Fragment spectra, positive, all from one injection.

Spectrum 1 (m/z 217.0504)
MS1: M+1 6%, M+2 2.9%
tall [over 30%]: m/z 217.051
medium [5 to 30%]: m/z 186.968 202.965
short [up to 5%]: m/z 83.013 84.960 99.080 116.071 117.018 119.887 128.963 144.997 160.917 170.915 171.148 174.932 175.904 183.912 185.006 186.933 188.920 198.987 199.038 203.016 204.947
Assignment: Fragments with one fitting formula: 83.013 C4H3O2+. Retention time: 194 s. Energy setting: 32.

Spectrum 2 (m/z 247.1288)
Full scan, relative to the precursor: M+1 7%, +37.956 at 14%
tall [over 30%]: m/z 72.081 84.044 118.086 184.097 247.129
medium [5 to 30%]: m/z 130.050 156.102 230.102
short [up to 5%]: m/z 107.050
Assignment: Mass differences fit NH3 to 230.102, C5H7NO3 to 118.086. [M+H]+ of C10H18N2O5, probably gamma-glutamylvaline, CC(C)C(NC(=O)CCC(N)C(=O)O)C(=O)O. Retention time: 201 s. Energy setting: 32.
Possible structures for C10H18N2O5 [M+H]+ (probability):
gamma-glutamylvaline, CC(C)C(NC(=O)CCC(N)C(=O)O)C(=O)O, p=0.71
2-amino-5-[[(1S)-1-carboxybutyl]amino]-5-oxopentanoic acid, CCCC(NC(=O)CCC(N)C(=O)O)C(=O)O, p=0.04
something else, p=0.25

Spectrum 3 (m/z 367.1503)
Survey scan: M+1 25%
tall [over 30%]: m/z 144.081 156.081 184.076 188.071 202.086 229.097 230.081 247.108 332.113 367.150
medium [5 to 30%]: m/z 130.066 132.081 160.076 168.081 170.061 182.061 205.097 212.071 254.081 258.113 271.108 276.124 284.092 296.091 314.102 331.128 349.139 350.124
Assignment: Mass differences fit NH3 to 350.124, H2O to 349.139, H2O + NH3 to 332.113, C6H10O5 to 205.097. Fragments with one fitting formula: 156.081 C11H10N+, 144.081 C10H10N+, 132.081 C9H10N+, 130.066 C9H8N+. Candidate ion formulas, none certain: C17H23N2O7+ 0.93. The first would be C17H22N2O7 as [M+H]+. Retention time: 191 s. Energy setting: 32.

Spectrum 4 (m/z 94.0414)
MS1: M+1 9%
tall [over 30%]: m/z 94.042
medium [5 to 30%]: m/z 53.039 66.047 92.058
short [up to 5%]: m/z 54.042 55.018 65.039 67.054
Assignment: Mass differences fit CO to 66.047. Fragments with one fitting formula: 65.039 C5H5+, 55.018 C3H3O+, 53.039 C4H5+. Retention time: 203 s. Energy setting: 32.

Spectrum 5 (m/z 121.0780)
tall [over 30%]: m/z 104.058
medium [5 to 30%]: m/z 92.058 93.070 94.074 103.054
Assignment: Fragments with one fitting formula: 93.070 C7H9+. The spectrum may be mixed. Retention time: 203 s. Energy setting: 32.

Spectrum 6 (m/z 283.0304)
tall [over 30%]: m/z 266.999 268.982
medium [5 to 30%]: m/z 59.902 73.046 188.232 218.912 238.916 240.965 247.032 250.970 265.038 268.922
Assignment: Reads as inorganic or metal-containing ion. Retention time: 192 s. Energy setting: 32.

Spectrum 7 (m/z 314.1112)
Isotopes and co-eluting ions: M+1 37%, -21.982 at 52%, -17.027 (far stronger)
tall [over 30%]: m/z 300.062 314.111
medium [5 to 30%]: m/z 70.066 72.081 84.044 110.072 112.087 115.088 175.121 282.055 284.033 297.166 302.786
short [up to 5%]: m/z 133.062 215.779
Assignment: Fragments with one fitting formula: 112.087 C5H10N3+, 84.044 C4H6NO+, 72.081 C4H10N+, 70.066 C4H8N+. Retention time: 198 s. Energy setting: 32.

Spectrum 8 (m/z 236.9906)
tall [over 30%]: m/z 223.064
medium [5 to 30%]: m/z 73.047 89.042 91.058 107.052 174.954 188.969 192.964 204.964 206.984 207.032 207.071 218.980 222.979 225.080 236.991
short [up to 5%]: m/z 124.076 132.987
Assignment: Reads as siloxane background ion. The spectrum may be mixed. Retention time: 192 s. Energy setting: 32.

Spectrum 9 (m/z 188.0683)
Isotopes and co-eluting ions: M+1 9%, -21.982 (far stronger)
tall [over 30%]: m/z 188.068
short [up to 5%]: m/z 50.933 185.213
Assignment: Composition C9H11NNaO2+; not identified further. Another ion of the same compound would help confirm this. Retention time: 201 s. Energy setting: 32.

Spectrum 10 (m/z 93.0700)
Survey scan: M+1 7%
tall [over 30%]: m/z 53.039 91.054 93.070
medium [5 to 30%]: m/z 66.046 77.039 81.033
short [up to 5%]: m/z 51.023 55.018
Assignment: Composition C7H9+; not identified further. Retention time: 203 s. Energy setting: 32.

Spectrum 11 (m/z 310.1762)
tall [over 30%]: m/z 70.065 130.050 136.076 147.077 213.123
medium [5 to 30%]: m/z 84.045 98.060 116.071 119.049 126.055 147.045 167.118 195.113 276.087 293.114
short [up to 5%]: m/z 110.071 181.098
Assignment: Fragments with one fitting formula: 147.077 C5H11N2O3+, 136.076 C8H10NO+, 130.050 C5H8NO3+, 126.055 C6H8NO2+, 116.071 C5H10NO2+, 98.060 C5H8NO+, 84.045 C4H6NO+, 70.065 C4H8N+. Candidate ion formulas, none certain: C15H24N3O4+ 0.69. The first would be C15H23N3O4 as [M+H]+. Retention time: 200 s. Energy setting: 32.

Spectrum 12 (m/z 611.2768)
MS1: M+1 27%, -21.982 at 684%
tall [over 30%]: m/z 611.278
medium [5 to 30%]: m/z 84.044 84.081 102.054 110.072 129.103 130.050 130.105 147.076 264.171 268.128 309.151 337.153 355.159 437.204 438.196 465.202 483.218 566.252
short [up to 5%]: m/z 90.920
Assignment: Best ion formula, uncertain: C23H40N8NaO10+. Retention time: 193 s. Energy setting: 32.

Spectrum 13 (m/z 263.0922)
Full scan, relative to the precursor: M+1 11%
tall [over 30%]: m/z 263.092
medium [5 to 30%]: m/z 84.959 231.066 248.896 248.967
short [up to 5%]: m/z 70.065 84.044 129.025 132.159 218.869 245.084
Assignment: Mass differences fit CH4O to 231.066. Fragments with one fitting formula: 70.065 C4H8N+. Retention time: 191 s. Energy setting: 32.

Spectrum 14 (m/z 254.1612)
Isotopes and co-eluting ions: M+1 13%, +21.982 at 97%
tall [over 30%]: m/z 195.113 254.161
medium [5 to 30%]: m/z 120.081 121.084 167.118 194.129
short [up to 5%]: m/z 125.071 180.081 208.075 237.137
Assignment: Tentatively Verpacamide A, NC(N)=NCCCC1NC(=O)C2CCCN2C1=O or a related isomer (C11H19N5O2, [M+H]+). Retention time: 191 s. Energy setting: 32.
Possible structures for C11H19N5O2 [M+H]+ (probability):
Verpacamide A, NC(N)=NCCCC1NC(=O)C2CCCN2C1=O, p=0.59
something else, p=0.41

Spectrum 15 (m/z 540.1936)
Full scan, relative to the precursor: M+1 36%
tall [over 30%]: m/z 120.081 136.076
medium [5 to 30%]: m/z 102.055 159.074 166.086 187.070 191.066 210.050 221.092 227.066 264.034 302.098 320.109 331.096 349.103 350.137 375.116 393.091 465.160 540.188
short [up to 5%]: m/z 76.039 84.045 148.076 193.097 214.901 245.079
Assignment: Best ion formula, uncertain: C22H30N5O11+. Retention time: 202 s. Energy setting: 32.

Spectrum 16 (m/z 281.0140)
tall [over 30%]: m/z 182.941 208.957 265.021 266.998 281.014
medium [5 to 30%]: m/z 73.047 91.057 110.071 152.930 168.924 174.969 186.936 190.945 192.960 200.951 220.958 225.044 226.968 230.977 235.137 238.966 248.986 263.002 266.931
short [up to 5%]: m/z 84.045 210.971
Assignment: Reads as inorganic or metal-containing ion. The spectrum may be mixed. Retention time: 191 s. Energy setting: 32.

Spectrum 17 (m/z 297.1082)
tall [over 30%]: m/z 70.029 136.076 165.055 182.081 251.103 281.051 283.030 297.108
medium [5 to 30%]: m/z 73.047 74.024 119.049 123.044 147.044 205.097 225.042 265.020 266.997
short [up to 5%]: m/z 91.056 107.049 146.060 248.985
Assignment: Mass differences fit CH2O2 to 251.103. [M+H]+ of C13H16N2O6; best candidate, uncertain: NC(CC(=O)NC(Cc1ccc(O)cc1)C(=O)O)C(=O)O. The spectrum may be mixed. Retention time: 195 s. Energy setting: 32.
Possible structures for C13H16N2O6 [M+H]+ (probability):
NC(CC(=O)NC(Cc1ccc(O)cc1)C(=O)O)C(=O)O, p=0.59
Aspartyltyrosine, NC(CC(=O)O)C(=O)NC(Cc1ccc(O)cc1)C(=O)O, p=0.09
something else, p=0.32

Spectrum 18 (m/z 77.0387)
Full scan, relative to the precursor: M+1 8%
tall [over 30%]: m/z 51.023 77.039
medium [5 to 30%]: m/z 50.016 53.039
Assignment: Composition C6H5+; not identified further. Retention time: 203 s. Energy setting: 32.

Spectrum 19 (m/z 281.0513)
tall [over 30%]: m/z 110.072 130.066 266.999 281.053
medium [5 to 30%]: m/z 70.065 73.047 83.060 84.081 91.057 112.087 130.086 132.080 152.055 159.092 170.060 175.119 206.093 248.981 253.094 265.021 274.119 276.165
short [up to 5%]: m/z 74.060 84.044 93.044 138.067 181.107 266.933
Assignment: Reads as siloxane background ion. This scan alone may not settle the call. The spectrum may be mixed. Retention time: 197 s. Energy setting: 32.

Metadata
Organism: Homo sapiens
MS platform: Thermo Q Exactive HF-X Orbitrap
Sample: clinical group: low semen quality; birth outcome: Live birth; material: seminal plasma; seminal quality: LSQ; chromatography: Reversed phase; Acquity UPLC HSS T3 C18 (100 x 2.1mm, 1.8um)
Project: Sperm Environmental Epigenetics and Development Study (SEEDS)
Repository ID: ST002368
